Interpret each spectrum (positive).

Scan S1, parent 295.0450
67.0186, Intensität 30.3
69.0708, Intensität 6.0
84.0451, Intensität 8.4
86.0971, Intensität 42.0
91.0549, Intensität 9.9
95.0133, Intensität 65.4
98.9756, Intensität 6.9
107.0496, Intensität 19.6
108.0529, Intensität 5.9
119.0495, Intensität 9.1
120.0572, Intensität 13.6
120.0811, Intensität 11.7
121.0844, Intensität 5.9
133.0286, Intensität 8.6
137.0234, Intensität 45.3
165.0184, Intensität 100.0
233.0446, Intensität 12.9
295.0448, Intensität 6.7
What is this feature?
Low-mass fragments fit 165.0184 C8H5O4+, 137.0234 C7H5O3+, 107.0496 C7H7O+, 95.0133 C5H3O2+, 91.0549 C7H7+, 86.0971 C5H12N+, 84.0451 C4H6NO+. Energy setting: 27.5.

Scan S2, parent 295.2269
55.0551, Intensität 40.2 [C4H7+]
67.0551, Intensität 83.9 [C5H7+]
69.0706, Intensität 22.2 [C5H9+]
71.0863, Intensität 51.2 [C5H11+]
79.0549, Intensität 61.1 [C6H7+]
81.0706, Intensität 79.9 [C6H9+]
83.0860, Intensität 21.8 [C6H11+]
91.0549, Intensität 34.5 [C7H7+]
93.0704, Intensität 70.9 [C7H9+]
95.0862, Intensität 54.9 [C7H11+]
99.0810, Intensität 33.8 [C6H11O+]
105.0702, Intensität 30.1 [C8H9+]
107.0862, Intensität 45.5 [C8H11+]
109.1016, Intensität 40.8 [C8H13+]
121.1018, Intensität 38.4 [C9H13+]
135.1170, Intensität 42.2 [C10H15+]
179.1430, Intensität 100.0 [C12H19O+]
277.2165, Intensität 51.8 [C18H29O2+ (loss of H2O)]
Best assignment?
Likely formula C18H30O3 ([M+H]+, ion C18H31O3+). (p = 0.74). Energy setting: 27.5.

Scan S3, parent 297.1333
69.0342, Intensität 6.6 [C4H5O+]
69.0707, Intensität 4.2 [C5H9+]
70.0275, Intensität 7.9
79.0547, Intensität 5.2 [C6H7+]
81.0706, Intensität 7.2 [C6H9+]
93.0704, Intensität 4.4 [C7H9+]
95.0495, Intensität 3.4
95.0860, Intensität 7.2 [C7H11+]
105.0702, Intensität 4.5 [C8H9+]
107.0495, Intensität 100.0 [C7H7O+]
107.0859, Intensität 4.6 [C8H11+]
109.1014, Intensität 4.0 [C8H13+]
116.0167, Intensität 9.1
121.0651, Intensität 4.7 [C8H9O+]
121.1014, Intensität 3.4
194.0260, Intensität 12.3
237.0914, Intensität 4.1
265.0864, Intensität 6.1
What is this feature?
Likely formula C15H20O6 ([M+H]+, ion C15H21O6+). (p = 0.90). Energy setting: 27.5.

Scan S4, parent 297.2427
67.0551, Intensität 33.7 [C5H7+]
69.0707, Intensität 22.1 [C5H9+]
71.0864, Intensität 100.0 [C5H11+]
79.0550, Intensität 17.5 [C6H7+]
81.0706, Intensität 59.3 [C6H9+]
83.0863, Intensität 20.6 [C6H11+]
91.0549, Intensität 18.0 [C7H7+]
93.0705, Intensität 22.1 [C7H9+]
95.0861, Intensität 36.4 [C7H11+]
99.0810, Intensität 72.6 [C6H11O+]
105.0703, Intensität 18.9 [C8H9+]
107.0861, Intensität 19.2 [C8H11+]
109.1015, Intensität 17.7 [C8H13+]
121.1016, Intensität 19.8 [C9H13+]
147.1170, Intensität 46.4 [C11H15+]
165.1277, Intensität 18.1 [C11H17O+]
261.2213, Intensität 18.7 [C18H29O+ (loss of 2 H2O)]
279.2324, Intensität 48.7 [C18H31O2+ (loss of H2O)]
What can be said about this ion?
Tentatively the lipid FA 18:2;O (C18H32O3, [M+H]+). (p = 0.60). Energy setting: 27.5.

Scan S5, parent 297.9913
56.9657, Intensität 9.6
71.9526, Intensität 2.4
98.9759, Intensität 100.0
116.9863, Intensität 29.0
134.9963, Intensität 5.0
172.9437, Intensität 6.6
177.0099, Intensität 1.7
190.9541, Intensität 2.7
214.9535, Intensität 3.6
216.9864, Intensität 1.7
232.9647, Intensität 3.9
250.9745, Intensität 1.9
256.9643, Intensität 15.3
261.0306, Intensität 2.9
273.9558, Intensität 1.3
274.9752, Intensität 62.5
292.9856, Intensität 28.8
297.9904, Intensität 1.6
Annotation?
Likely inorganic or metal-containing ion. (p = 0.80). Energy setting: 27.5.

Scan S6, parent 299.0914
69.0705, Intensität 1.4
81.0705, Intensität 1.8
95.0859, Intensität 1.7
183.0805, Intensität 1.6
185.0595, Intensität 3.9
197.0593, Intensität 1.2
213.0546, Intensität 14.7 [C13H9O3+ (loss of C4H6O2)]
224.0474, Intensität 2.6
225.0549, Intensität 4.9 [C14H9O3+ (loss of C3H6O2)]
227.0695, Intensität 2.5
228.0773, Intensität 2.3
240.0782, Intensität 7.9
241.0496, Intensität 68.8 [C14H9O4+ (loss of C3H6O)]
242.0535, Intensität 1.6
253.0850, Intensität 1.8
256.0731, Intensität 100.0 [C15H12O4+•]
271.0965, Intensität 39.5 [C16H15O4+ (loss of CO)]
299.0913, Intensität 65.7 [precursor]
What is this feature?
Likely formula C17H14O5 ([M+H]+, ion C17H15O5+). (p = 0.76). Energy setting: 27.5.

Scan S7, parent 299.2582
55.0551, Intensität 8.1 [C4H7+]
57.0344, Intensität 22.4 [C3H5O+]
57.0708, Intensität 64.6 [C4H9+]
67.0551, Intensität 11.4 [C5H7+]
69.0707, Intensität 15.0 [C5H9+]
71.0863, Intensität 42.5 [C5H11+]
81.0706, Intensität 16.8 [C6H9+]
83.0862, Intensität 10.8 [C6H11+]
85.1018, Intensität 20.7 [C6H13+]
89.0604, Intensität 3.7
95.0861, Intensität 24.6 [C7H11+]
97.1017, Intensität 4.5 [C7H13+]
109.1015, Intensität 12.3 [C8H13+]
111.1173, Intensität 2.8 [C8H15+]
123.1172, Intensität 5.2 [C9H15+]
225.2211, Intensität 5.5 [C15H29O+ (loss of C3H6O2)]
243.2322, Intensität 8.4 [C15H31O2+ (loss of C3H4O)]
299.2581, Intensität 100.0 [precursor]
Which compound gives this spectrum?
Tentatively the lipid MG 15:0 (C18H36O4, [M+H-H2O]+). (p = 0.52). Energy setting: 27.5.

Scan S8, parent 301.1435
88.0764, Intensität 4.0
107.0495, Intensität 4.4 [C7H7O+]
195.0804, Intensität 7.5 [C14H11O+]
211.0754, Intensität 6.0 [C14H11O2+ (loss of C4H10O2)]
212.0829, Intensität 6.5
224.0826, Intensität 3.9
225.0911, Intensität 4.8 [C15H13O2+ (loss of C3H8O2)]
227.1065, Intensität 20.3 [C15H15O2+ (loss of C3H6O2)]
239.0711, Intensität 5.3 [C15H11O3+ (loss of C3H10O)]
239.1067, Intensität 5.2 [C16H15O2+ (loss of C2H6O2)]
243.1006, Intensität 8.7
254.0936, Intensität 5.6
255.1015, Intensität 46.9 [C16H15O3+ (loss of C2H6O)]
269.1175, Intensität 6.4 [C17H17O3+ (loss of CH4O)]
270.1252, Intensität 88.3 [C17H18O3+•]
271.0966, Intensität 9.8 [C16H15O4+ (loss of C2H6)]
286.1194, Intensität 31.0
301.1431, Intensität 100.0 [precursor]
Best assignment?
[M+H]+ of C18H20O4; a weak lead is 2,3,5,7-tetramethoxy-9,10-dihydrophenanthrene, COc1cc2c(c(OC)c1)-c1cc(OC)c(OC)cc1CC2 or something close to it. (p = 0.51). Energy setting: 27.5.
Possible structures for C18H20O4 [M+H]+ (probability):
2,3,5,7-tetramethoxy-9,10-dihydrophenanthrene, COc1cc2c(c(OC)c1)-c1cc(OC)c(OC)cc1CC2 (33%)
2,3,6,7-tetramethoxy-9,10-dihydroanthracene, COc1cc2c(cc1OC)Cc1cc(OC)c(OC)cc1C2 (5%)
none of these (62%)

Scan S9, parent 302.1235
67.0551, Intensität 35.3 [C5H7+]
69.0343, Intensität 18.3 [C4H5O+]
69.0706, Intensität 7.0 [C5H9+]
81.0342, Intensität 4.8 [C5H5O+]
85.0291, Intensität 40.4 [C4H5O2+]
86.0970, Intensität 3.8
95.0497, Intensität 53.3 [C6H7O+]
97.0290, Intensität 38.1 [C5H5O2+]
103.0394, Intensität 3.9
109.0287, Intensität 9.8 [C6H5O2+]
112.0761, Intensität 33.5 [C6H10NO+]
127.0389, Intensität 9.0 [C6H7O3+]
130.0501, Intensität 4.0 [C5H8NO3+]
140.0707, Intensität 100.0 [C7H10NO2+]
154.0861, Intensität 7.3 [C8H12NO2+]
182.0813, Intensität 61.6 [C9H12NO3+]
206.0812, Intensität 15.6 [C11H12NO3+ (loss of C2H8O4)]
248.0919, Intensität 10.8 [C13H14NO4+ (loss of 3 H2O)]
Identity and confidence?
Likely formula C13H19NO7 ([M+H]+, ion C13H20NO7+). (p = 0.86). Energy setting: 27.5.
Possible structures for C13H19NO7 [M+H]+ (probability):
CCC1=C(C)C(=O)N(C2OC(CO)C(O)C(O)C2O)C1=O (39%)
none of these (61%)

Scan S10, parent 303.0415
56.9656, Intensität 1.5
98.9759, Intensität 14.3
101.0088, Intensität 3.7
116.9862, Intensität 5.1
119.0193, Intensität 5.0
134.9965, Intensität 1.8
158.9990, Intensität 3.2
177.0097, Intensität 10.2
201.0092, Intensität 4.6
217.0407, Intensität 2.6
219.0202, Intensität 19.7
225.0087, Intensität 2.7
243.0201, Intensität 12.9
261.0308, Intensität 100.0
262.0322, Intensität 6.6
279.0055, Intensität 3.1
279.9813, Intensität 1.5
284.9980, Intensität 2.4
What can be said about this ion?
Precursor loses C2H2O to 261.0308, C2H4O2 to 243.0201. Energy setting: 27.5.

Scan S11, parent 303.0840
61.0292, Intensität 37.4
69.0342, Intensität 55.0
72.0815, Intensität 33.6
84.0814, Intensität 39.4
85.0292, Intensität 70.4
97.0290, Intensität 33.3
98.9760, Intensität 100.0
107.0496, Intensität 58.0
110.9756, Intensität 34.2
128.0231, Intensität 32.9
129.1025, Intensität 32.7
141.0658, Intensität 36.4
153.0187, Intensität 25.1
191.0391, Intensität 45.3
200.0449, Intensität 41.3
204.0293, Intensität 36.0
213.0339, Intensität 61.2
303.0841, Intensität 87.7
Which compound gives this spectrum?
Low-mass fragments fit 129.1025 C6H13N2O+, 107.0496 C7H7O+, 97.0290 C5H5O2+, 85.0292 C4H5O2+, 84.0814 C5H10N+, 72.0815 C4H10N+, 69.0342 C4H5O+. Energy setting: 27.5.

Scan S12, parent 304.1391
60.0452, Intensität 8.1 [C2H6NO+]
69.0343, Intensität 16.4 [C4H5O+]
69.0707, Intensität 47.6 [C5H9+]
71.0863, Intensität 21.6 [C5H11+]
81.0342, Intensität 7.6 [C5H5O+]
85.0291, Intensität 65.0 [C4H5O2+]
97.0289, Intensität 42.9 [C5H5O2+]
97.0653, Intensität 7.4 [C6H9O+]
109.0287, Intensität 12.4 [C6H5O2+]
114.0916, Intensität 17.2 [C6H12NO+]
127.0391, Intensität 18.0 [C6H7O3+]
142.0863, Intensität 100.0 [C7H12NO2+]
145.0495, Intensität 7.2 [C6H9O4+]
184.0969, Intensität 77.3 [C9H14NO3+]
208.0968, Intensität 19.7 [C11H14NO3+ (loss of C2H8O4)]
223.0760, Intensität 9.5
250.1083, Intensität 11.5 [C13H16NO4+ (loss of 3 H2O)]
268.0961, Intensität 5.4
Identity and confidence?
Likely formula C13H21NO7 ([M+H]+, ion C13H22NO7+). (p = 0.81). Energy setting: 27.5.

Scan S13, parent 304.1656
55.0552, Intensität 15.3 [C4H7+]
70.0660, Intensität 7.0 [C4H8N+]
72.0816, Intensität 100.0 [C4H10N+]
84.0815, Intensität 4.0 [C5H10N+]
85.0289, Intensität 3.5
107.0497, Intensität 6.1 [C7H7O+]
118.0655, Intensität 6.2 [C8H8N+]
127.0871, Intensität 4.0 [C6H11N2O+]
130.0652, Intensität 6.7 [C9H8N+]
132.0810, Intensität 13.5 [C9H10N+]
144.0808, Intensität 14.2 [C10H10N+]
146.0601, Intensität 28.9 [C9H8NO+]
159.0918, Intensität 21.0 [C10H11N2+]
170.0600, Intensität 7.0 [C11H8NO+]
188.0707, Intensität 64.0 [C11H10NO2+]
205.0974, Intensität 47.6 [C11H13N2O2+ (loss of C5H9NO)]
287.1386, Intensität 10.4
304.1662, Intensität 9.4 [precursor]
Best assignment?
[M+H]+ of C16H21N3O3; probably Val-trp, CC(C)C(N)C(=O)NC(Cc1c[nH]c2ccccc12)C(=O)O or a near isomer. Likely class: Carboxylic acids and derivatives. (p = 0.86). Energy setting: 27.5.
Possible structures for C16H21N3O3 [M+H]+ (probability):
Val-trp, CC(C)C(N)C(=O)NC(Cc1c[nH]c2ccccc12)C(=O)O (86%)
none of these (14%)

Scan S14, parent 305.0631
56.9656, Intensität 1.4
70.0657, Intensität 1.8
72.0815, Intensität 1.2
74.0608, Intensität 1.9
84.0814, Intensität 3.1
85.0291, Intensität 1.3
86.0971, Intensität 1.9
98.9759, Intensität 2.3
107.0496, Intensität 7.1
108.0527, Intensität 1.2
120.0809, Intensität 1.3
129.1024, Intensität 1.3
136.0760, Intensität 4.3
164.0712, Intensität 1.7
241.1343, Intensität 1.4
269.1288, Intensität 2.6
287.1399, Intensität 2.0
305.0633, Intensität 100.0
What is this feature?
Low-mass fragments fit 129.1024 C6H13N2O+, 107.0496 C7H7O+, 86.0971 C5H12N+, 85.0291 C4H5O2+, 84.0814 C5H10N+, 74.0608 C3H8NO+, 72.0815 C4H10N+, 70.0657 C4H8N+. Energy setting: 27.5.

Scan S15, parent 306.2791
55.0551, Intensität 7.9 [C4H7+]
67.0551, Intensität 10.2 [C5H7+]
69.0707, Intensität 7.8 [C5H9+]
79.0550, Intensität 2.5 [C6H7+]
81.0706, Intensität 8.0 [C6H9+]
83.0862, Intensität 2.5 [C6H11+]
85.0529, Intensität 2.7
86.0607, Intensität 1.1 [C4H8NO+]
91.0548, Intensität 1.2 [C7H7+]
93.0704, Intensität 2.0 [C7H9+]
95.0861, Intensität 5.4 [C7H11+]
98.0606, Intensität 15.3 [C5H8NO+]
107.0859, Intensität 1.0 [C8H11+]
109.1015, Intensität 1.6 [C8H13+]
112.0760, Intensität 1.5 [C6H10NO+]
137.0598, Intensität 7.9
208.1692, Intensität 1.2
306.2791, Intensität 100.0 [precursor]
What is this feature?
Likely formula C20H35NO ([M+H]+, ion C20H36NO+). (p = 0.72). Energy setting: 27.5.
Possible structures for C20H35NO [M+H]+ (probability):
2-[(8Z,11Z)-heptadeca-8,11-dienyl]-4,5-dihydro-1,3-oxazole, CCCCCC=CCC=CCCCCCCCC1=NCCO1 (49%)
none of these (51%)

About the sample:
Species named by the depositors: Bletilla striata
Instrument: Q Exactive
Project: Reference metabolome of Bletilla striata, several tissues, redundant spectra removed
